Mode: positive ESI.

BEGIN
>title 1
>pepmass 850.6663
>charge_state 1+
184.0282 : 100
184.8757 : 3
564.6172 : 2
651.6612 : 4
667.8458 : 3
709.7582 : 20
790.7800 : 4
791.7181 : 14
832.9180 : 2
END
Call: Best ion formula, uncertain: C50H93NO7P+. Retention time: 3693 s.
Fragment ions: m/z 184.0282 C8H9O3P+•

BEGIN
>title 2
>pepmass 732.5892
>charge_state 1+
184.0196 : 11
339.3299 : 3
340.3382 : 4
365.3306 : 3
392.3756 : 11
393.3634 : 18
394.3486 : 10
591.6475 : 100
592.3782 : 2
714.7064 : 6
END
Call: Best ion formula, uncertain: C41H83NO7P+. A better scan would help confirm this. Some main peaks are unassigned, so the spectrum may be mixed. Retention time: 3695 s.

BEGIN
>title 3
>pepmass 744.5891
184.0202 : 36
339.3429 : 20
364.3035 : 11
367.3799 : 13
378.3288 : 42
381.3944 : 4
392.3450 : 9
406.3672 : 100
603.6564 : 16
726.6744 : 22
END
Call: Best ion formula, uncertain: C42H83NO7P+. Retention time: 3697 s.
Fragment ions: m/z 406.3672 C26H48NO2+

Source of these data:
Sample origin: Homo sapiens
Acquired on: LTQ Orbitrap Velos
Sample metadata: material: Calu-3 2B4 cells; time: 12 hours; method: lipidomics, positive mode; treatment: icMERS-CoV infection
Data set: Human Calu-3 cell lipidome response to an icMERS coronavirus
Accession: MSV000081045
